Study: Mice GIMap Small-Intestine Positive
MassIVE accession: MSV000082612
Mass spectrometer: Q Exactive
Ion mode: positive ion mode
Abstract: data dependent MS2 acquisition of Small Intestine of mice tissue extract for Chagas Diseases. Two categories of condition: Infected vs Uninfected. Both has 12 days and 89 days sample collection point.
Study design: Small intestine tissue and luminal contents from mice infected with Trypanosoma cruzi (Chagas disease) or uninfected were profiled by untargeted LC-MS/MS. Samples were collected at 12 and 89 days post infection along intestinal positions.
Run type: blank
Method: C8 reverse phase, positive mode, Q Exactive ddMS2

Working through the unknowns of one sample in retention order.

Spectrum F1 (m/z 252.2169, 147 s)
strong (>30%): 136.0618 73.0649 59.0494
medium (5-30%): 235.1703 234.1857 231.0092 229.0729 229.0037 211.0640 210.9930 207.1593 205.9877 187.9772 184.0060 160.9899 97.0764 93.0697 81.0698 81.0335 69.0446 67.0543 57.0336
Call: Ion formula probably C12H30NO4+. A better scan would help confirm this.

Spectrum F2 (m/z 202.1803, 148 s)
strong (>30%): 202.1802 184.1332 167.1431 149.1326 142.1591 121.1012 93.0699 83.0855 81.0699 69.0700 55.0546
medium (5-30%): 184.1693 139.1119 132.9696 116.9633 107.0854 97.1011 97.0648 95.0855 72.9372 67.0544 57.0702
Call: C11H24NO2+; most likely C11H23NO2 as [M+H]+. No structure assigned. (p = 0.76).
Fragment ions: 55.0546: C4H7+; 57.0702: C4H9+; 67.0544: C5H7+; 69.0700: C5H9+; 81.0699: C6H9+; 83.0855: C6H11+; 93.0699: C7H9+; 95.0855: C7H11+; 97.0648: C6H9O+; 97.1011: C7H13+; 107.0854: C8H11+ (loss of C3H13NO2); 121.1012: C9H13+ (loss of C2H11NO2); 139.1119: C9H15O+ (loss of C2H9NO); 142.1591: C9H20N+ (loss of C2H4O2); 149.1326: C11H17+ (loss of 2 H2O + NH3); 167.1431: C11H19O+ (loss of H2O + NH3); 184.1693: C11H22NO+ (loss of H2O); 202.1802: C11H24NO2+ precursor
Ranked candidates for C11H23NO2 [M+H]+: 11-hydroxyundecanamide, NC(=O)CCCCCCCCCCO 0.12; 3-hydroxyundecanamide, CCCCCCCCC(O)CC(N)=O 0.11; 11-aminoundecanoicacid, NCCCCCCCCCCC(=O)O 0.05; other 0.72

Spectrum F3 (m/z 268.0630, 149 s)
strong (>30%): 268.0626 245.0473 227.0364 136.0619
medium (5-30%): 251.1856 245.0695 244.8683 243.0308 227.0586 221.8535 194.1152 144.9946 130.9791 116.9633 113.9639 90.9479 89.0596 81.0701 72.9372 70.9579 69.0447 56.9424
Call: Small ions: 136.0619 C5H6N5+, 89.0596 C4H9O2+, 81.0701 C6H9+. Possible markers: 136.0619 (protonated adenine). No formula scored well. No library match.

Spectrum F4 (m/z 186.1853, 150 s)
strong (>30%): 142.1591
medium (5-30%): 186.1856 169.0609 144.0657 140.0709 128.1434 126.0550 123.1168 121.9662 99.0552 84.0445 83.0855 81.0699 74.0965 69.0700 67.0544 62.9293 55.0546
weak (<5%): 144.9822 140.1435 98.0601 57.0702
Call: C11H24NO+; most likely C11H23NO as [M+H]+. No structure assigned. (p = 0.76).
Fragment ions: 55.0546: C4H7+; 57.0702: C4H9+; 67.0544: C5H7+; 69.0700: C5H9+; 74.0965: C4H12N+; 81.0699: C6H9+; 83.0855: C6H11+; 123.1168: C9H15+ (loss of C2H9NO); 128.1434: C8H18N+ (loss of C3H6O); 140.1435: C9H18N+ (loss of C2H6O); 142.1591: C9H20N+ (loss of C2H4O); 186.1856: C11H24NO+ precursor

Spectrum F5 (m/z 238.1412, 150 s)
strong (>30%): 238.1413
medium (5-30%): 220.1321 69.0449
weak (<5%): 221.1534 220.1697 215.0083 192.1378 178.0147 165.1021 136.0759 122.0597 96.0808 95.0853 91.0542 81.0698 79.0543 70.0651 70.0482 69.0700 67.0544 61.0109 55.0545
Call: Composition C11H21NNaO3+; not identified further. This ion alone may not settle the call.

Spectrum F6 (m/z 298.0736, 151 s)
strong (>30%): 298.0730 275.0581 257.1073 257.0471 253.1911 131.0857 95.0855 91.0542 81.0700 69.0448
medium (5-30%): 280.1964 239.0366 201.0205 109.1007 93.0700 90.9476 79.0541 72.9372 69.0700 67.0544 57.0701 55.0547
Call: Small ions: 131.0857 C10H11+, 109.1007 C8H13+, 95.0855 C7H11+, 93.0700 C7H9+, 91.0542 C7H7+, 81.0700 C6H9+, 79.0541 C6H7+, 69.0700 C5H9+, 69.0448 C3H5N2+, 67.0544 C5H7+, 57.0701 C4H9+, 55.0547 C4H7+. Possible markers: 91.0542 (benzyl or tropylium). No formula scored well. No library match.

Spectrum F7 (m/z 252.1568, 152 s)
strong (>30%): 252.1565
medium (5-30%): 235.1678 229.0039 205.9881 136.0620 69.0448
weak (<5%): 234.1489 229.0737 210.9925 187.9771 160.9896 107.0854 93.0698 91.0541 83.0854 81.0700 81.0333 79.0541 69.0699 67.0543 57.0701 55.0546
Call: Composition C12H23NNaO3+; not identified further. This ion alone may not settle the call.

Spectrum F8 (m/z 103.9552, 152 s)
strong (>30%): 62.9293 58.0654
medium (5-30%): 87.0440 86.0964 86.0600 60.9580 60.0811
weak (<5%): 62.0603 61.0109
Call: No formula scored well. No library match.

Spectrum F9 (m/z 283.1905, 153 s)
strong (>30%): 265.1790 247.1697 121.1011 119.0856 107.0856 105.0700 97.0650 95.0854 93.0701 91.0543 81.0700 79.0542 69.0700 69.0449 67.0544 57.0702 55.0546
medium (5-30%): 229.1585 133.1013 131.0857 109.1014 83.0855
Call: Composition C16H27O4+; not identified further. (p = 1.00).
Fragment ions: 55.0546: C4H7+; 57.0702: C4H9+; 67.0544: C5H7+; 69.0700: C5H9+; 79.0542: C6H7+; 81.0700: C6H9+; 83.0855: C6H11+; 91.0543: C7H7+; 93.0701: C7H9+; 95.0854: C7H11+; 97.0650: C6H9O+; 105.0700: C8H9+; 107.0856: C8H11+; 109.1014: C8H13+; 119.0856: C9H11+; 121.1011: C9H13+; 131.0857: C10H11+; 133.1013: C10H13+; 229.1585: C16H21O+ (loss of 3 H2O); 247.1697: C16H23O2+ (loss of 2 H2O); 265.1790: C16H25O3+ (loss of H2O)

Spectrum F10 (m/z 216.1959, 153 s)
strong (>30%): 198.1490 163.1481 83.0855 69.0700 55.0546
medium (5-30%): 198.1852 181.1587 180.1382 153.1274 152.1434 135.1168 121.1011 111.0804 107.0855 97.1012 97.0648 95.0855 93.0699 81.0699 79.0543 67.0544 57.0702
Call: Composition C12H26NO2+; not identified further. (p = 1.00).
Fragment ions: 55.0546: C4H7+; 57.0702: C4H9+; 67.0544: C5H7+; 69.0700: C5H9+; 79.0543: C6H7+; 81.0699: C6H9+; 83.0855: C6H11+; 93.0699: C7H9+; 95.0855: C7H11+; 97.0648: C6H9O+; 97.1012: C7H13+; 107.0855: C8H11+; 111.0804: C7H11O+; 121.1011: C9H13+ (loss of C3H13NO2); 135.1168: C10H15+ (loss of C2H11NO2); 152.1434: C10H18N+ (loss of C2H8O2); 153.1274: C10H17O+ (loss of C2H9NO); 163.1481: C12H19+ (loss of 2 H2O + NH3); 181.1587: C12H21O+ (loss of H2O + NH3); 198.1852: C12H24NO+ (loss of H2O)
Ranked candidates for C12H25NO2 [M+H]+: 12-hydroxydodecanamide, NC(=O)CCCCCCCCCCCO 0.15; 3-hydroxydodecanamide, CCCCCCCCCC(O)CC(N)=O 0.07; other 0.78

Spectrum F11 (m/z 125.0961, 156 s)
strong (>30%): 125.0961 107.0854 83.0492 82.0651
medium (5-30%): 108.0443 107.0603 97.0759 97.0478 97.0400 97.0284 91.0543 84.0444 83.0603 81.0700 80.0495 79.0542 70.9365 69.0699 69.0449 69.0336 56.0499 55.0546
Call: C8H13O+; most likely C8H12O as [M+H]+. No structure assigned.

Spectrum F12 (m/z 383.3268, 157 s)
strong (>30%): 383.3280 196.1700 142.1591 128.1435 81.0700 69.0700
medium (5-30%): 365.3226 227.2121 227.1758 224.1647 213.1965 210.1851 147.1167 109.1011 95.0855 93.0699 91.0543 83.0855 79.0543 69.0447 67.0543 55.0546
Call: Tentatively the lipid FA 20:2 amide of glycine (C22H39NO3, [M+NH4]+). (p = 0.59).
Fragment ions: 55.0546: C4H7+; 67.0543: C5H7+; 69.0447: C3H5N2+; 69.0700: C5H9+; 79.0543: C6H7+; 81.0700: C6H9+; 83.0855: C6H11+; 91.0543: C7H7+; 93.0699: C7H9+; 95.0855: C7H11+; 109.1011: C8H13+; 128.1435: C8H18N+; 142.1591: C9H20N+; 147.1167: C11H15+; 196.1700: C12H22NO+; 210.1851: C13H24NO+; 213.1965: C12H25N2O+; 224.1647: C13H22NO2+; 227.1758: C12H23N2O2+; 227.2121: C13H27N2O+; 383.3280: C22H43N2O3+ precursor

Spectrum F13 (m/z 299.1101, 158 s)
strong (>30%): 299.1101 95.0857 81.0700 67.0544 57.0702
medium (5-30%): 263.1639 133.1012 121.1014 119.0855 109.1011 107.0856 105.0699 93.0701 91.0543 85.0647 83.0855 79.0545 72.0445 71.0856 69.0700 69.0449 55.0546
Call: Small ions: 133.1012 C10H13+, 121.1014 C9H13+, 119.0855 C9H11+, 109.1011 C8H13+, 107.0856 C8H11+, 105.0699 C8H9+, 95.0857 C7H11+, 93.0701 C7H9+, 91.0543 C7H7+, 85.0647 C5H9O+, 83.0855 C6H11+, 81.0700 C6H9+, 79.0545 C6H7+, 72.0445 C3H6NO+, 71.0856 C5H11+, 69.0700 C5H9+, 69.0449 C3H5N2+, 67.0544 C5H7+, 57.0702 C4H9+, 55.0546 C4H7+. Possible markers: 91.0543 (benzyl or tropylium). Tentative formulas, best first: C10H15N6O5+, score 0.25. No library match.

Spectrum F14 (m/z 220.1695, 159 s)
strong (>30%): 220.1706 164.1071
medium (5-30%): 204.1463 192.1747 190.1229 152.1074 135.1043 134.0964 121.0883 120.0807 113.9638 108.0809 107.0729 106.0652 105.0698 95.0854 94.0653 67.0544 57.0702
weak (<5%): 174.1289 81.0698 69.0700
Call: C14H22NO+; most likely C14H21NO as [M+H]+. No structure assigned. (p = 0.84).
Fragment ions: 57.0702: C4H9+; 67.0544: C5H7+; 69.0700: C5H9+; 81.0698: C6H9+; 94.0653: C6H8N+; 95.0854: C7H11+; 105.0698: C8H9+; 106.0652: C7H8N+; 107.0729: C7H9N+•; 108.0809: C7H10N+; 120.0807: C8H10N+; 121.0883: C8H11N+•; 134.0964: C9H12N+ (loss of C5H10O); 135.1043: C9H13N+•; 152.1074: C9H14NO+ (loss of C5H8); 164.1071: C10H14NO+ (loss of C4H8); 190.1229: C12H16NO+ (loss of C2H6); 192.1747: C13H22N+ (loss of CO); 220.1706: C14H22NO+ precursor

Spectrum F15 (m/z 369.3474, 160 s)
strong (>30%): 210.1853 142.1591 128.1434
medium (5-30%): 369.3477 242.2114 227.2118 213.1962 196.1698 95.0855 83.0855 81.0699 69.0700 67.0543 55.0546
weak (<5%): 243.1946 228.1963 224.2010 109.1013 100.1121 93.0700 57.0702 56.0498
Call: Ion formula probably C22H45N2O2+. (p = 0.88).
Fragment ions: 55.0546: C4H7+; 67.0543: C5H7+; 69.0700: C5H9+; 81.0699: C6H9+; 83.0855: C6H11+; 95.0855: C7H11+; 128.1434: C8H18N+; 142.1591: C9H20N+; 196.1698: C12H22NO+; 210.1853: C13H24NO+; 213.1962: C12H25N2O+; 227.2118: C13H27N2O+; 228.1963: C13H26NO2+; 242.2114: C14H28NO2+; 369.3477: C22H45N2O2+ precursor

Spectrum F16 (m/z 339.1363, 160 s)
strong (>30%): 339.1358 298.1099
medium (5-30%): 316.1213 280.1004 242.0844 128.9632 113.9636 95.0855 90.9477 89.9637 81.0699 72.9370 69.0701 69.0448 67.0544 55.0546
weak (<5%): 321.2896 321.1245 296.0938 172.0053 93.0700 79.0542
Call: Small ions: 95.0855 C7H11+, 81.0699 C6H9+, 69.0701 C5H9+, 69.0448 C3H5N2+, 67.0544 C5H7+, 55.0546 C4H7+. No formula scored well. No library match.

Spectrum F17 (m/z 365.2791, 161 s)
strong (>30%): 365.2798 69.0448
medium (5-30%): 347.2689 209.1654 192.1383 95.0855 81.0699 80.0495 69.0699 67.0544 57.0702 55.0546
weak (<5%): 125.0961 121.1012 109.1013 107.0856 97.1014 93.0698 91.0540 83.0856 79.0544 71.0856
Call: C21H37N2O3+; most likely C21H36N2O3 as [M+H]+. No structure assigned. (p = 0.77).
Fragment ions: 55.0546: C4H7+; 57.0702: C4H9+; 67.0544: C5H7+; 69.0448: C3H5N2+; 69.0699: C5H9+; 79.0544: C6H7+; 80.0495: C5H6N+; 81.0699: C6H9+; 93.0698: C7H9+; 95.0855: C7H11+; 192.1383: C12H18NO+; 209.1654: C12H21N2O+; 347.2689: C21H35N2O2+ (loss of H2O); 365.2798: C21H37N2O3+ precursor

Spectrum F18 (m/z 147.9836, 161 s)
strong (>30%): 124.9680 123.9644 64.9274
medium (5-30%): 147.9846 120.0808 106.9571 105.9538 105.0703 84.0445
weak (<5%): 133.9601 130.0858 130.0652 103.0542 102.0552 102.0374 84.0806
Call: Likely inorganic or metal-containing ion. (p = 0.80)

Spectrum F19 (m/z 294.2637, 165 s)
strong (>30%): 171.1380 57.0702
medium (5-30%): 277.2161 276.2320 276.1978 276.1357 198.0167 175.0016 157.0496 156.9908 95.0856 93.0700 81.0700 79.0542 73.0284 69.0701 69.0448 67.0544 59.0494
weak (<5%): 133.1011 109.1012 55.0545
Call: Ion formula probably C15H36NO4+. The call may need more than this one scan. Some main peaks are unassigned, so the spectrum may be mixed.

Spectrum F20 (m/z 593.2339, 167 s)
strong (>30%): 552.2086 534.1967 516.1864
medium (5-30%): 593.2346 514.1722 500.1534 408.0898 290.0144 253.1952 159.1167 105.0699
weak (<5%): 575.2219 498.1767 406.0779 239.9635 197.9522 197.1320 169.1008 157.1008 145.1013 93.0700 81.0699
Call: Tentative formulas, best first: C28H37N2O12+, score 0.83. If right, neutral C28H36N2O12, [M+H]+. Assuming C28H37N2O12+: peaks explained: 552.2086 C26H34NO12+, 534.1967 C26H32NO11+, 516.1864 C26H30NO10+, 514.1722 C26H28NO10+, 290.0144 C9H8NO10+, 253.1952 C19H25+, 159.1167 C12H15+, 105.0699 C8H9+, 81.0699 C6H9+. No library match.

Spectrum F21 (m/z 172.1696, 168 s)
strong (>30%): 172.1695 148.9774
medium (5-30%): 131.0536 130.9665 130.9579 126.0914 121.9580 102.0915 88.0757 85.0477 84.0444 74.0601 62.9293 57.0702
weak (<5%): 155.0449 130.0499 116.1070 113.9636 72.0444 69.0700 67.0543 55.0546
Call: Composition C10H22NO+; not identified further. A better scan would help confirm this.

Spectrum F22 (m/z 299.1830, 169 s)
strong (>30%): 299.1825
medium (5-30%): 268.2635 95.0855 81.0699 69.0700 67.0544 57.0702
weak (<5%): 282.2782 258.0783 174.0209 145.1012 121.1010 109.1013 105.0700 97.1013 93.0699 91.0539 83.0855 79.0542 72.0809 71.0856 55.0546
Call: Small ions: 145.1012 C11H13+, 121.1010 C9H13+, 109.1013 C8H13+, 105.0700 C8H9+, 97.1013 C7H13+, 95.0855 C7H11+, 93.0699 C7H9+, 91.0539 C7H7+, 83.0855 C6H11+, 81.0699 C6H9+, 79.0542 C6H7+, 72.0809 C4H10N+, 71.0856 C5H11+, 69.0700 C5H9+, 67.0544 C5H7+, 57.0702 C4H9+, 55.0546 C4H7+. No formula scored well. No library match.
